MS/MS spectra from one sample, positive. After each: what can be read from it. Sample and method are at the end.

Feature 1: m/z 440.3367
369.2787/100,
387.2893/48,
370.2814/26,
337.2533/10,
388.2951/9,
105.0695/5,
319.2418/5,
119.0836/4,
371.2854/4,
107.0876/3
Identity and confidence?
[M+NH4]+ of C25H42O5; probably Cholic Acid, Methyl Ester, COC(=O)CCC(C)C1CCC2C3C(O)CC4CC(O)CCC4(C)C3CC(O)C12C or a near isomer. Likely class: Steroids and steroid derivatives. RT = 1220 s.
Ranked candidates for C25H42O5 [M+NH4]+: Homocholic acid, CC(CCCC(=O)O)C1CCC2C3C(O)CC4CC(O)CCC4(C)C3CC(O)C12C: 0.07; 7-Methyl-cholic acid, CC(CCC(=O)O)C1CCC2C3C(CC(O)C12C)C1(C)CCC(O)CC1CC3(C)O: 0.06; Cholic Acid, Methyl Ester, COC(=O)CCC(C)C1CCC2C3C(O)CC4CC(O)CCC4(C)C3CC(O)C12C: 0.06; COC(=O)CCC(C)C1CC(O)C2C3C(O)CC4CC(O)CCC4(C)C3CCC12C: 0.04; not listed: 0.77
Peaks: 387.2893 = C25H39O3+; 369.2787 = C25H37O2+; 337.2533 = C24H33O+; 119.0836 = C9H11+; 105.0695 = C8H9+

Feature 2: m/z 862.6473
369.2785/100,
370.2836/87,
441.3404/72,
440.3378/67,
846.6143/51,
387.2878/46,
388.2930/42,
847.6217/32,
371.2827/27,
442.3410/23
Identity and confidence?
Best ion formula, uncertain: C50H88NO10+. This ion alone may not settle the call. RT = 1220 s.
Peaks: 440.3378 = C25H46NO5+; 387.2878 = C25H39O3+; 369.2785 = C25H37O2+

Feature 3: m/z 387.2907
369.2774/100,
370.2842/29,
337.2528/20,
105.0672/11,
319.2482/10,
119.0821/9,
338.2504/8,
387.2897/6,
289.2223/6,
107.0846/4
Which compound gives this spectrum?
Best ion formula, uncertain: C25H39O3+. The call may need more than this one scan. RT = 1225 s.
Ranked candidates for C25H42O5 [M+H-2H2O]+: Cholic Acid, Methyl Ester, COC(=O)CCC(C)C1CCC2C3C(O)CC4CC(O)CCC4(C)C3CC(O)C12C: 0.11; not listed: 0.89
Peaks: 387.2897 = C25H39O3+ precursor; 369.2774 = C25H37O2+; 337.2528 = C24H33O+; 107.0846 = C8H11+

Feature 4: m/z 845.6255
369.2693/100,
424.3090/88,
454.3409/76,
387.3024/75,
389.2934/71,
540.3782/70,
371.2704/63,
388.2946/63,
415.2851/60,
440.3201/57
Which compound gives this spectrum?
Best ion formula, uncertain: C50H85O10+. A better scan would help confirm this. RT = 1227 s.
Ranked candidates for C25H42O5 [2M+H]+: Cholic Acid, Methyl Ester, COC(=O)CCC(C)C1CCC2C3C(O)CC4CC(O)CCC4(C)C3CC(O)C12C: 0.30; not listed: 0.70
Peaks: 415.2851 = C26H39O4+; 387.3024 = C29H39+; 371.2704 = C28H35+

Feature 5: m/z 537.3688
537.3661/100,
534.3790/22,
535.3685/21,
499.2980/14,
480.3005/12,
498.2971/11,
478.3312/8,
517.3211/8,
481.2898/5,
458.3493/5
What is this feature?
No formula scored well. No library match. RT = 1230 s

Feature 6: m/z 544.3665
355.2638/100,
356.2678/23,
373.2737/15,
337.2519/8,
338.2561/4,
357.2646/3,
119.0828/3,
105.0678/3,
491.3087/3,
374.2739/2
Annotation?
Ion C32H50NO6+, likely [M+NH4]+ of C32H46O6; structure open. Likely class: Steroids and steroid derivatives. RT = 1230 s.
Peaks: 373.2737 = C24H37O3+; 355.2638 = C24H35O2+; 337.2519 = C24H33O+

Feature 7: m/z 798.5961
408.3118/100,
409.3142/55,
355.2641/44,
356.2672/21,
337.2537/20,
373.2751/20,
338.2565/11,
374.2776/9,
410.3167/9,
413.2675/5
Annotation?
Best ion formula, uncertain: C48H80NO8+. This ion alone may not settle the call. RT = 1235 s.
Peaks: 413.2675 = C26H37O4+; 409.3142 = C21H45O7+; 408.3118 = C24H42NO4+; 355.2641 = C24H35O2+

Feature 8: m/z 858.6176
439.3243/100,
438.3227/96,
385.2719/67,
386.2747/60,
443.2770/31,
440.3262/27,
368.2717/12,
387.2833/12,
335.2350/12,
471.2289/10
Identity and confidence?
Ion C50H84NO10+, likely [2M+NH4]+ of C25H40O5; structure open. This ion alone may not settle the call. RT = 1238 s.
Peaks: 471.2289 = C34H31O2+; 443.2770 = C27H39O5+; 439.3243 = C22H47O8+; 438.3227 = C25H44NO5+; 387.2833 = C25H39O3+; 385.2719 = C25H37O3+; 335.2350 = C24H31O+

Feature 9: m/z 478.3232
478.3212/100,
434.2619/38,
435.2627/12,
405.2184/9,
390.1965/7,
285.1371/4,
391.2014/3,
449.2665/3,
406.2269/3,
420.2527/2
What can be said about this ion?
Best ion formula, uncertain: C33H40N3+. RT = 1240 s

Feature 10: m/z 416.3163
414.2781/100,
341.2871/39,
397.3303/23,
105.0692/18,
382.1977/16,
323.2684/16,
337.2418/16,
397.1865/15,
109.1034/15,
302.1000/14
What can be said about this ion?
Best ion formula, uncertain: C26H42NO3+. Much of the strong signal is not assigned to this ion. RT = 1242 s

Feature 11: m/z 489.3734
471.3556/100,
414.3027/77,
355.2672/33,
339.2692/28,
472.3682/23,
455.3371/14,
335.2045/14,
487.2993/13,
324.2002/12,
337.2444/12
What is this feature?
Precursor loses H2O to 471.3556. Tentative formulas, best first: C26H53N2O4S+, score 0.11. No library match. RT = 1243 s

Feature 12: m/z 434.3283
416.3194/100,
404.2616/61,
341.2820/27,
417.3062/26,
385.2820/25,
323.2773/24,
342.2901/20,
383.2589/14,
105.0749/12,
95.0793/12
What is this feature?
Best ion formula, uncertain: C26H44NO4+. RT = 1244 s

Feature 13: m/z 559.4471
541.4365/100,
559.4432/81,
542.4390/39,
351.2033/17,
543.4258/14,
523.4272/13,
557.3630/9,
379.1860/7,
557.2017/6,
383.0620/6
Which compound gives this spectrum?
Tentative formulas, best first: C34H59N2O4+, score 0.71. Top candidate: [M+H]+ of C34H58N2O4. Under C34H59N2O4+: peaks explained: 541.4365 C34H57N2O3+, 523.4272 C34H55N2O2+. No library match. RT = 1247 s

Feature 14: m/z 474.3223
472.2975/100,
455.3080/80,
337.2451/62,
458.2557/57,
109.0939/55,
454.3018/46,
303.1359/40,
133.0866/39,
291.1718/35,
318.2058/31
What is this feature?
No formula scored well. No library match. RT = 1248 s

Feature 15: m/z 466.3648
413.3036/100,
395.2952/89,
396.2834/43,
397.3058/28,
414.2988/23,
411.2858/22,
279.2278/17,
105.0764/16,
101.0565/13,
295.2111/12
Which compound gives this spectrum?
Tentative formulas, best first: C26H48N3O4+, score 0.20. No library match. RT = 1251 s

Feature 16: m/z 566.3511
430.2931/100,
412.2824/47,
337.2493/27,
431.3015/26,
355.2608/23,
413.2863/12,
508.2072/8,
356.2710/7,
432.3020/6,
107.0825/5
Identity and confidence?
Tentative formulas, best first: C34H48NO6+, score 0.30. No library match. RT = 1253 s

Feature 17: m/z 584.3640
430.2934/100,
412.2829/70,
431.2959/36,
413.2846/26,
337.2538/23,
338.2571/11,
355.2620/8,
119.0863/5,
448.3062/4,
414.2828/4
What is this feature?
Best ion formula, uncertain: C34H50NO7+. RT = 1254 s.
Peaks: 448.3062 = C26H42NO5+; 430.2934 = C26H40NO4+; 414.2828 = C22H40NO6+; 412.2829 = C26H38NO3+; 355.2620 = C24H35O2+; 119.0863 = C9H11+

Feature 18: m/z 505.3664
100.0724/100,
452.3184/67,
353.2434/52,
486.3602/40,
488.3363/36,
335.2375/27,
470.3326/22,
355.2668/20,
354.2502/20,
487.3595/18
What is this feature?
Precursor loses NH3 to 488.3363. No formula scored well. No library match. RT = 1257 s

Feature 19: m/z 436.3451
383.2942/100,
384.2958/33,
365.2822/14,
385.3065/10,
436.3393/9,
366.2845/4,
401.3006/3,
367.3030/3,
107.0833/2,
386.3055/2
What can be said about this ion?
Ion C26H46NO4+, likely [M+NH4]+ of C26H42O4; structure open. RT = 1261 s.
Peaks: 436.3393 = C26H46NO4+ precursor; 383.2942 = C26H39O2+; 365.2822 = C26H37O+

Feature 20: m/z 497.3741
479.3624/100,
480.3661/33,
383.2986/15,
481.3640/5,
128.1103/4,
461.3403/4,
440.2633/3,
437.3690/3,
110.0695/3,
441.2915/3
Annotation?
Precursor loses H2O to 479.3624. Tentative formulas, best first: C24H54N2O6P+, score 0.27. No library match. RT = 1265 s

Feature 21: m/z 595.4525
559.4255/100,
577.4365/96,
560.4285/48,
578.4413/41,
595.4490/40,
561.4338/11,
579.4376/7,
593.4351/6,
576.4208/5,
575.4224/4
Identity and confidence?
Ion C37H59N2O4+, likely [M+H]+ of C37H58N2O4; structure open. RT = 1267 s.
Ranked candidates for C37H58N2O4 [M+H]+: CC(CCC(=O)NCCCCCNC(=O)Cc1ccccc1)C1CCC2C3CCC4CC(O)CCC4(C)C3CC(O)C12C (in silico): 0.14; not listed: 0.86
Peaks: 595.4490 = C37H59N2O4+ precursor; 577.4365 = C37H57N2O3+; 559.4255 = C37H55N2O2+

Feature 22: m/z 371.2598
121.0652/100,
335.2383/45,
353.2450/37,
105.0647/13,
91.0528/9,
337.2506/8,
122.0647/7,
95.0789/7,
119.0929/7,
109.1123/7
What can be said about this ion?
Best ion formula, uncertain: C24H35O3+. RT = 1268 s.
Peaks: 353.2450 = C24H33O2+; 335.2383 = C24H31O+; 121.0652 = C8H9O+; 91.0528 = C7H7+

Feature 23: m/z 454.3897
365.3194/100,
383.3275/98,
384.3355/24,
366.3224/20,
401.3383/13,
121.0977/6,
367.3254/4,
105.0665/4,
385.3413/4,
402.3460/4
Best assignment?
[M+NH4]+ of C27H48O4; a weak lead is 5beta-cholestane-3alpha,7alpha,12alpha,26-tetrol, CC(CO)CCCC(C)C1CCC2C3C(O)CC4CC(O)CCC4(C)C3CC(O)C12C or something close to it. RT = 1269 s.
Ranked candidates for C27H48O4 [M+NH4]+: Cholestane-3,7,12,25-tetrol, CC(CCCC(C)(C)O)C1CCC2C3C(O)CC4CC(O)CCC4(C)C3CC(O)C12C: 0.08; 5beta-Cholestane-3alpha,7alpha,12alpha,23-tetrol, CC(C)CC(O)CC(C)C1CCC2C3C(O)CC4CC(O)CCC4(C)C3CC(O)C12C: 0.05; 5beta-cholestane-3alpha,7alpha,12alpha,24-tetrol, CC(C)C(O)CCC(C)C1CCC2C3C(O)CC4CC(O)CCC4(C)C3CC(O)C12C: 0.04; 5beta-cholestane-3alpha,7alpha,12alpha,26-tetrol, CC(CO)CCCC(C)C1CCC2C3C(O)CC4CC(O)CCC4(C)C3CC(O)C12C: 0.03; not listed: 0.80
Peaks: 401.3383 = C27H45O2+; 383.3275 = C27H43O+; 365.3194 = C27H41+

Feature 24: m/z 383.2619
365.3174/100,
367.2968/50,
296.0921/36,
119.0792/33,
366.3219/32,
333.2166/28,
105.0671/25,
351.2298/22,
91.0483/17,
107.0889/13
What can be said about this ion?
Precursor loses CH4O to 351.2298. Small ions: 119.0792 C4H11N2O2+. No formula scored well. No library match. RT = 1271 s

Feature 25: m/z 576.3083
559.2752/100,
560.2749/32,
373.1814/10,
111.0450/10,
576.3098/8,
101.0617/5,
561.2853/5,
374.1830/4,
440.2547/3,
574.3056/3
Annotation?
Precursor loses NH3 to 559.2752. Small ions: 111.0450 C6H7O2+. Tentative formulas, best first: C29H48NNaO7P+, score 0.10. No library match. RT = 1271 s

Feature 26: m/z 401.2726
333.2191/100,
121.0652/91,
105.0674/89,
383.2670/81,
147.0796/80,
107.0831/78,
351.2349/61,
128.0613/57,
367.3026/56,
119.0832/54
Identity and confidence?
No formula scored well. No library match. RT = 1272 s

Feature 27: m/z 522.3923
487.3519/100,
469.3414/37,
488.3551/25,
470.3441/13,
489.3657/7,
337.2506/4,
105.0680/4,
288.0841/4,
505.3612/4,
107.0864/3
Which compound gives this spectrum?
Precursor loses H2O + NH3 to 487.3519. Tentative formulas, best first: C29H52N3O5+, score 0.10. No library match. RT = 1278 s

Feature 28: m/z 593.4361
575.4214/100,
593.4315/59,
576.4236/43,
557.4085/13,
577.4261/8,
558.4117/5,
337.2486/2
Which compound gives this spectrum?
Precursor loses H2O to 575.4214, 2 H2O to 557.4085. No formula scored well. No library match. RT = 1279 s

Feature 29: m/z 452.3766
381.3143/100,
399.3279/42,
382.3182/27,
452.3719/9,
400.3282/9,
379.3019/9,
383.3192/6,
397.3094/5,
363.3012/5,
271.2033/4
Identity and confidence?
Best ion formula, uncertain: C27H50NO4+. RT = 1281 s.
Ranked candidates for C27H46O4 [M+NH4]+: 7alpha,12alpha,24-trihydroxy-5beta-cholestan-3-one, CC(C)C(O)CCC(C)C1CCC2C3C(O)CC4CC(=O)CCC4(C)C3CC(O)C12C: 0.04; 5alpha-Cholest-25-ene-3alpha,7alpha,12alpha,26-tetrol, CC(=CO)CCCC(C)C1CCC2C3C(O)CC4CC(O)CCC4(C)C3CC(O)C12C: 0.04; 3alpha,12alpha,25-Trihydroxy-5beta-cholestan-7-one, CC(CCCC(C)(C)O)C1CCC2C3C(=O)CC4CC(O)CCC4(C)C3CC(O)C12C: 0.03; not listed: 0.89
Peaks: 452.3719 = C27H50NO4+ precursor; 399.3279 = C27H43O2+; 381.3143 = C27H41O+; 363.3012 = C27H39+

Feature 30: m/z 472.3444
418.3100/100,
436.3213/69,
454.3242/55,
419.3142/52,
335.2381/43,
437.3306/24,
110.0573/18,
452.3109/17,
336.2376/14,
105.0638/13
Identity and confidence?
Precursor loses 2 H2O to 436.3213, 3 H2O to 418.3100. Small ions: 105.0638 C3H9N2O2+. No formula scored well. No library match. RT = 1282 s

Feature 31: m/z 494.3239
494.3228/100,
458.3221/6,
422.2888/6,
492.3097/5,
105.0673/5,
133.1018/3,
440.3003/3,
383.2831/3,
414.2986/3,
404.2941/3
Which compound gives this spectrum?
Best ion formula, uncertain: C26H44N3O6+. The call may need more than this one scan. RT = 1283 s

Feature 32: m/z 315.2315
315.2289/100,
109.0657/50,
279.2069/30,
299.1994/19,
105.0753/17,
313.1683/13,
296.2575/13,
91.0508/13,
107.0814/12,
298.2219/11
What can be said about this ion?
Precursor loses 2 H2O to 279.2069. Small ions: 109.0657 C7H9O+. No formula scored well. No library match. RT = 1284 s

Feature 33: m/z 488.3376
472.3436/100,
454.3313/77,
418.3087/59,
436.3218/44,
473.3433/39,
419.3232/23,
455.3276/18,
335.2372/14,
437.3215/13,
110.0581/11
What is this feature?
Best ion formula, uncertain: C29H46NO5+. This ion alone may not settle the call. RT = 1284 s

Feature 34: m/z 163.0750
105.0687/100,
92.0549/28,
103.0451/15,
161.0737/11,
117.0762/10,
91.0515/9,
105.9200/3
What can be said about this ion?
Tentatively Safrole, C=CCc1ccc2c(c1)OCO2 (C10H10O2, [M+H]+). RT = 1287 s.
Ranked candidates for C10H10O2 [M+H]+: Safrole, C=CCc1ccc2c(c1)OCO2: 0.52; not listed: 0.48
Peaks: 105.0687 = C8H9+

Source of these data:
Organism: Streptomyces
Instrument: micrOTOF-Q II
Preparation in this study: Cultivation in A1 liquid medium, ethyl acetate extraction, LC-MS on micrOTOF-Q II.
Extract: ethyl acetate
Material: bacterial culture extract
Method: micrOTOF-Q II
Strain: BRB-033
Medium: A1 liquid medium
Study: Marine Bacteria from Sao / Brazil
Tags: Marine, Bacteria
Accession: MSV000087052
